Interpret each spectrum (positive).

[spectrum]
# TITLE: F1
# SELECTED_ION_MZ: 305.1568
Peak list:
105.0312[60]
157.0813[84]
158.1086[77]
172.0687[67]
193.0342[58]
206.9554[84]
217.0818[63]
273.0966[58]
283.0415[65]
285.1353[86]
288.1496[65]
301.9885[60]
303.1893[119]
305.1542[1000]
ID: Composition C12H26NaO7+; not identified further. This ion alone may not settle the call. Retention time: 106 s.

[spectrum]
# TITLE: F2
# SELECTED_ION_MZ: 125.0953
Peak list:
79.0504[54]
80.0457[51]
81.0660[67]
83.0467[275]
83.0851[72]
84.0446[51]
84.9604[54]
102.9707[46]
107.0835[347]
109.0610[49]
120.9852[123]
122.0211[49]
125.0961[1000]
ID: Composition C8H13O+; not identified further. This scan alone may not settle the call. Retention time: 143 s.

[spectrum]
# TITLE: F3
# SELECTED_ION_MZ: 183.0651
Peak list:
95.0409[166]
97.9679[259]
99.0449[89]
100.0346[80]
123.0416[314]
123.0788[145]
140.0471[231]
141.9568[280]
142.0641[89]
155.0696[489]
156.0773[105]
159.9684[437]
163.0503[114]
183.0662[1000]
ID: Mass differences fit CO to 155.0696. Low-mass fragments fit 142.0641 C10H8N+. Retention time: 149 s.

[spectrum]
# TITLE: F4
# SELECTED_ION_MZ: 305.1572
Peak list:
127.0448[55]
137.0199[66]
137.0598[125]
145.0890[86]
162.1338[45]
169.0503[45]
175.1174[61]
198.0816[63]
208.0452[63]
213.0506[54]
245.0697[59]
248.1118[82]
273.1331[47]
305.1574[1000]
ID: Composition C12H26NaO7+; not identified further. This ion alone may not settle the call. Retention time: 108 s.

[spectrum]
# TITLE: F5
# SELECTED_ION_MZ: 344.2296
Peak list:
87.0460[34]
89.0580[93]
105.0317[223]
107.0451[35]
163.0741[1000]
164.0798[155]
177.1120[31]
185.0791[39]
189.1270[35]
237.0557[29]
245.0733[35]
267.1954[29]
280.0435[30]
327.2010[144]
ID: [M+NH4]+ of C14H30O8; best candidate, uncertain: heptaethylene glycol, OCCOCCOCCOCCOCCOCCOCCO. This scan alone may not settle the call. (p = 0.50). Retention time: 129 s.
Annotated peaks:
163.0741: C10H11O2+ (C4H23NO6 lost)
327.2010: C14H31O8+ (NH3 lost)
Candidates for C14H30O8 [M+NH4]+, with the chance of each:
heptaethylene glycol, OCCOCCOCCOCCOCCOCCOCCO, p=50%
other, p=50%

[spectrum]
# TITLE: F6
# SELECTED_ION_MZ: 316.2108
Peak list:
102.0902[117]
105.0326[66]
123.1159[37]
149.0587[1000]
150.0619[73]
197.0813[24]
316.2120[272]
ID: Likely formula C16H29NO5 ([M+H]+, ion C16H30NO5+). This scan alone may not settle the call. (p = 0.80). Retention time: 118 s.
Annotated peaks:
102.0902: C5H12NO+
105.0326: C7H5O+
149.0587: C9H9O2+ (C7H21NO3 lost)
316.2120: precursor
Candidates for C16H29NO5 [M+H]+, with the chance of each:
COC(=O)CCC(=O)OCCN1C(C)(C)CC(O)CC1(C)C, p=15%
COC(=O)CCC(=O)OC1CC(C)(C)N(CCO)C(C)(C)C1 (in silico), p=4%
other, p=81%

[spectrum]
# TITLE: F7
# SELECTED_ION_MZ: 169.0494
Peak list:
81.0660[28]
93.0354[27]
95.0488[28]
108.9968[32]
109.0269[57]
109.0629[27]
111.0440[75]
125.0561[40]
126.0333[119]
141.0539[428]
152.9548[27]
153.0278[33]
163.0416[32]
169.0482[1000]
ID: [M+H]+ of C8H8O4; best candidate, uncertain: 2,6-Dimethoxyquinone, COC1=CC(=O)C=C(OC)C1=O. This scan alone may not settle the call. (p = 0.68). Retention time: 106 s.
Annotated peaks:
95.0488: C6H7O+ (C2H2O3 lost)
111.0440: C6H7O2+ (C2H2O2 lost)
141.0539: C7H9O3+ (CO lost)
169.0482: precursor
Candidates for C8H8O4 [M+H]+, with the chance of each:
2,6-Dimethoxyquinone, COC1=CC(=O)C=C(OC)C1=O, p=68%
2,5-Dimethoxy-1,4-benzoquinone, COC1=CC(=O)C(OC)=CC1=O, p=7%
3,5-dimethoxycyclohexa-3,5-diene-1,2-dione, COC1=CC(=O)C(=O)C(OC)=C1, p=3%
4,5-dimethoxycyclohexa-3,5-diene-1,2-dione, COC1=CC(=O)C(=O)C=C1OC, p=3%
other, p=19%

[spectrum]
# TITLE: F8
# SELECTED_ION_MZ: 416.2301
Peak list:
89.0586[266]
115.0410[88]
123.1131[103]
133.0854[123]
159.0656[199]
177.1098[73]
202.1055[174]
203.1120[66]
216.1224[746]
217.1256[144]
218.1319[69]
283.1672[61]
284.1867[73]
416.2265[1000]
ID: Best ion formula, uncertain: C20H34NO8+. This scan alone may not settle the call. (p = 0.72). Retention time: 145 s.
Annotated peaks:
89.0586: C4H9O2+
115.0410: C8H5N+•
133.0854: C6H13O3+
202.1055: C9H16NO4+
216.1224: C10H18NO4+
283.1672: C19H23O2+ (CH11NO6 lost)
416.2265: precursor

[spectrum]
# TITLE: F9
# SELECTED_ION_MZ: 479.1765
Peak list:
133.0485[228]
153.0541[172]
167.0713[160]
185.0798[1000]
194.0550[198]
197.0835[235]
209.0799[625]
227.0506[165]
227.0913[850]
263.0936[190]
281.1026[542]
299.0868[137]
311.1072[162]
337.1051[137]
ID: Tentatively Kelampayoside A, COc1cc(OC2OC(COC3OCC(O)(CO)C3O)C(O)C(O)C2O)cc(OC)c1OC or a related isomer (C20H30O13, [M+H]+). This scan alone may not settle the call. (p = 0.54). Retention time: 123 s.
Annotated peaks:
133.0485: C5H9O4+
153.0541: C8H9O3+
185.0798: C9H13O4+
209.0799: C11H13O4+
227.0913: C11H15O5+
Candidates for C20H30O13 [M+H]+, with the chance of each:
Kelampayoside A, COc1cc(OC2OC(COC3OCC(O)(CO)C3O)C(O)C(O)C2O)cc(OC)c1OC, p=13%
COc1cc(OC2OC(COC3OCC(O)C(O)C3O)C(O)C(O)C2O)cc(OC)c1OC, p=6%
other, p=81%

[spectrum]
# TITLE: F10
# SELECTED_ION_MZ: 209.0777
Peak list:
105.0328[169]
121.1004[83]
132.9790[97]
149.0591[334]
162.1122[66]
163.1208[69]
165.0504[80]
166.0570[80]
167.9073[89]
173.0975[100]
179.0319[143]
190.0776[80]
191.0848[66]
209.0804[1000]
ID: Unknown. Retention time: 122 s.

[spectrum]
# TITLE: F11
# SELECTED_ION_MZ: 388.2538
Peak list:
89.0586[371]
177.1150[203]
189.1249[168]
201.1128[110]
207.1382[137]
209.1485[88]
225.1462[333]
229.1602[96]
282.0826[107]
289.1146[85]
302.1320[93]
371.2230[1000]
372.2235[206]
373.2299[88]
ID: Best ion formula, uncertain: C16H38NO9+. This scan alone may not settle the call. Retention time: 136 s.

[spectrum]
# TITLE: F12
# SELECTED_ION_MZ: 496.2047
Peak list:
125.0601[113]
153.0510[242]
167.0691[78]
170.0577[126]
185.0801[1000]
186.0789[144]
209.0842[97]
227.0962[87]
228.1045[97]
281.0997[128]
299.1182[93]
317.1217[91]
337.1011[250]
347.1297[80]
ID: Likely formula C20H30O13 ([M+NH4]+, ion C20H34NO13+). (p = 0.80). Retention time: 124 s.
Annotated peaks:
125.0601: C7H9O2+
167.0691: C9H11O3+
185.0801: C9H13O4+
317.1217: C14H21O8+ (C6H13NO5 lost)

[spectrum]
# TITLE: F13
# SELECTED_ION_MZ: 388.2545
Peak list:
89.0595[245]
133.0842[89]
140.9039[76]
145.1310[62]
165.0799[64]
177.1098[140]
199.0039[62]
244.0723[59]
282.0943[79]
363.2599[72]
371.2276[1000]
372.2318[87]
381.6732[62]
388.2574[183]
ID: [M+NH4]+ of C16H34O9, probably Octaethylene glycol, OCCOCCOCCOCCOCCOCCOCCOCCO. This scan alone may not settle the call. (p = 0.78). Retention time: 138 s.
Annotated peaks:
89.0595: C4H9O2+
371.2276: C16H35O9+ (NH3 lost)
Candidates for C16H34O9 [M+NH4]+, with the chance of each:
Octaethylene glycol, OCCOCCOCCOCCOCCOCCOCCOCCO, p=78%
other, p=22%

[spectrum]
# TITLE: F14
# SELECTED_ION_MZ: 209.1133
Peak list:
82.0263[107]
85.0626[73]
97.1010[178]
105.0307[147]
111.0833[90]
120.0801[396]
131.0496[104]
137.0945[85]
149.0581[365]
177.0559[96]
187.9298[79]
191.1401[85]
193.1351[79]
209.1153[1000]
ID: Low-mass fragments fit 97.1010 C7H13+. Retention time: 150 s.

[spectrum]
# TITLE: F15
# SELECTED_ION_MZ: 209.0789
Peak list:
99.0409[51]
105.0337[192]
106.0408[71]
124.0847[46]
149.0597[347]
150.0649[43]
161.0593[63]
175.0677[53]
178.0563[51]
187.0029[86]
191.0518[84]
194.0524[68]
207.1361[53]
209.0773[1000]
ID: Best ion formula, uncertain: C9H14NaO4+. This scan alone may not settle the call. (p = 0.78). Retention time: 121 s.
Annotated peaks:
99.0409: C3H8NaO2+ (C6H6O2 lost)
105.0337: C7H5O+ (C2H9NaO3 lost)
106.0408: C7H6O+•
149.0597: C9H9O2+ (H5NaO2 lost)
209.0773: precursor

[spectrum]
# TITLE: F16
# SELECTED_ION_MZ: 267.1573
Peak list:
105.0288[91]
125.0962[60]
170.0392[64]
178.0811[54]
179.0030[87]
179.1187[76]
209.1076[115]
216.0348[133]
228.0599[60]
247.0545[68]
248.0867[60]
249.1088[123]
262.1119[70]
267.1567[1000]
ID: Best ion formula, uncertain: C15H23O4+. This scan alone may not settle the call. Retention time: 145 s.

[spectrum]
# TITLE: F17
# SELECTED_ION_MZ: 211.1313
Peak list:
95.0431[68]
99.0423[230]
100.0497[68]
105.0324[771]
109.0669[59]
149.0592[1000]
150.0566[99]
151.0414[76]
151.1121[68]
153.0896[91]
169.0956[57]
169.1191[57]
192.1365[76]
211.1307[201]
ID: Likely formula C12H18O3 ([M+H]+, ion C12H19O3+). This scan alone may not settle the call. (p = 0.91). Retention time: 131 s.
Annotated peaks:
105.0324: C7H5O+ (C5H14O2 lost)
149.0592: C9H9O2+ (C3H10O lost)
153.0896: C9H13O2+ (C3H6O lost)
211.1307: precursor

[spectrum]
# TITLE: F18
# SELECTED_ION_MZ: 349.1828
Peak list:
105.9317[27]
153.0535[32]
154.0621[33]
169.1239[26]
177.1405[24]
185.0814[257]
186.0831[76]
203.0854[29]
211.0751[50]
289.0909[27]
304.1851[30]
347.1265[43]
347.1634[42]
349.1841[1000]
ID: Best ion formula, uncertain: C14H30NaO8+. This ion alone may not settle the call. Retention time: 121 s.

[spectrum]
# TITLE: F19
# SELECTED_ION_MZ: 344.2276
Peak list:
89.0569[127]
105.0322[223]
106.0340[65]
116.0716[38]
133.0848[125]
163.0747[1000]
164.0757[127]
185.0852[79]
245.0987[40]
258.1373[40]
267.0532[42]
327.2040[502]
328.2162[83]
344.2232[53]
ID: [M+NH4]+ of C14H30O8; best candidate, uncertain: heptaethylene glycol, OCCOCCOCCOCCOCCOCCOCCO. This scan alone may not settle the call. (p = 0.52). Retention time: 128 s.
Annotated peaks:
105.0322: C7H5O+
133.0848: C6H13O3+
163.0747: C10H11O2+ (C4H23NO6 lost)
344.2232: precursor
Candidates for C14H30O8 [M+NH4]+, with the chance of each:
heptaethylene glycol, OCCOCCOCCOCCOCCOCCOCCO, p=52%
other, p=48%

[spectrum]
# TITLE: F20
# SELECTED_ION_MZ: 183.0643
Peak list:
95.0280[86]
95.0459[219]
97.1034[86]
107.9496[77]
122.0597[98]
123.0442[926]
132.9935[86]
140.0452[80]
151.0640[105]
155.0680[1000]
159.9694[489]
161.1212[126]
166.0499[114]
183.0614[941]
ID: Mass differences fit CO to 155.0680. Low-mass fragments fit 123.0442 C7H7O2+, 122.0597 C7H8NO+. Retention time: 147 s.

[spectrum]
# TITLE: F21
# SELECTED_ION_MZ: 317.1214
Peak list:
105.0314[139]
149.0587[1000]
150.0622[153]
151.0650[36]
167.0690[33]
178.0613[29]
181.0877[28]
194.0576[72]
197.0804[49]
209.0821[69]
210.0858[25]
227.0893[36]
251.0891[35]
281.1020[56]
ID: Best ion formula, uncertain: C14H21O8+. May be an in-source fragment. (p = 0.84). Retention time: 126 s.
Annotated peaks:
149.0587: C9H9O2+ (C5H12O6 lost)
197.0804: C10H13O4+ (C4H8O4 lost)
281.1020: C14H17O6+ (2 H2O lost)

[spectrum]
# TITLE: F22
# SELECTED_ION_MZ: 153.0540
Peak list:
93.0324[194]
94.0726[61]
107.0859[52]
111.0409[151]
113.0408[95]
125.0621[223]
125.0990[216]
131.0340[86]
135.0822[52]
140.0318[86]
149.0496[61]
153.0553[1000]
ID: Best ion formula, uncertain: C8H9O3+. Retention time: 134 s.

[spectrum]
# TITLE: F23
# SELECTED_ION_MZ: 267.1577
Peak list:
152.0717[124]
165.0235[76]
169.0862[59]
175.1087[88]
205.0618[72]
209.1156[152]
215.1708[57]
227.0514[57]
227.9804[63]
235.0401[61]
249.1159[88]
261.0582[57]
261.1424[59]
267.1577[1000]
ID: Low-mass fragments fit 169.0862 C9H13O3+. Retention time: 143 s.

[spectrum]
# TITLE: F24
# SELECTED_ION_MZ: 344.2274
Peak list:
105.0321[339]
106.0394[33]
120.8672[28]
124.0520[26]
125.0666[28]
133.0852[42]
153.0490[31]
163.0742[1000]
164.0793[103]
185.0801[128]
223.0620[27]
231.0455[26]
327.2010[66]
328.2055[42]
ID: [M+NH4]+ of C14H30O8; best candidate, uncertain: heptaethylene glycol, OCCOCCOCCOCCOCCOCCOCCO. This scan alone may not settle the call. (p = 0.52). Retention time: 121 s.
Annotated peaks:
105.0321: C7H5O+
133.0852: C6H13O3+
163.0742: C10H11O2+ (C4H23NO6 lost)
185.0801: C9H13O4+ (C5H21NO4 lost)
327.2010: C14H31O8+ (NH3 lost)
Candidates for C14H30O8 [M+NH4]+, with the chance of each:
heptaethylene glycol, OCCOCCOCCOCCOCCOCCOCCO, p=52%
other, p=48%

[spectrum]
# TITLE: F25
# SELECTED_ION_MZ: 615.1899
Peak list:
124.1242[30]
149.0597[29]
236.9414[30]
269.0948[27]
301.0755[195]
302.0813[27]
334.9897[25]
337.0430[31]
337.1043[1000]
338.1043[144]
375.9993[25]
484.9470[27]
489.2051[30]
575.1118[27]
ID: Unassigned. Retention time: 135 s.

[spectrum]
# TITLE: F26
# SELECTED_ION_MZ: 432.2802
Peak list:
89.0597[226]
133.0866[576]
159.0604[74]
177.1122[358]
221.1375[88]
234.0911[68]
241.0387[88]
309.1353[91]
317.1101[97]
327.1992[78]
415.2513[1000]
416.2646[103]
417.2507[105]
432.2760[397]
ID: Best ion formula, uncertain: C18H42NO10+. (p = 0.63). Retention time: 146 s.
Annotated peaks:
89.0597: C4H9O2+
177.1122: C8H17O4+
221.1375: C10H21O5+
327.1992: C14H31O8+ (C4H11NO2 lost)
415.2513: C18H39O10+ (NH3 lost)
432.2760: precursor

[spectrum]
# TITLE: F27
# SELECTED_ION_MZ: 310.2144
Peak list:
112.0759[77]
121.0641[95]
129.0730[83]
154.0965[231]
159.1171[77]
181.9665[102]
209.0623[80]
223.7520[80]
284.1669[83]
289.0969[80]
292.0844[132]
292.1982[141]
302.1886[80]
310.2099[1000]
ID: Low-mass fragments fit 159.1171 C12H15+, 112.0759 C6H10NO+. Retention time: 138 s.

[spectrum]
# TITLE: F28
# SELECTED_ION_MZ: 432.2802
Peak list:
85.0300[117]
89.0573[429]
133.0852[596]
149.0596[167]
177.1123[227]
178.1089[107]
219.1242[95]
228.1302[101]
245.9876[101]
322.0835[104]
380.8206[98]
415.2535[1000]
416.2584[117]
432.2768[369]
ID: Best ion formula, uncertain: C18H42NO10+. This ion alone may not settle the call. (p = 0.86). Retention time: 145 s.
Annotated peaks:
133.0852: C6H13O3+
149.0596: C9H9O2+
177.1123: C8H17O4+
415.2535: C18H39O10+ (NH3 lost)
432.2768: precursor

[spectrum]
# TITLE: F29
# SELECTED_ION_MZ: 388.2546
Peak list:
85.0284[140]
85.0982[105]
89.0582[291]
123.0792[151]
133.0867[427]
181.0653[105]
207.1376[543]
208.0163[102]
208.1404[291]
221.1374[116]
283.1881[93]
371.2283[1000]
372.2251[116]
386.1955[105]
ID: Best ion formula, uncertain: C16H38NO9+. This scan alone may not settle the call. Retention time: 135 s.

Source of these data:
Organism: Homo sapiens
Mass spectrometer: maXis
Material: feces
Dataset: Danone fermentation study
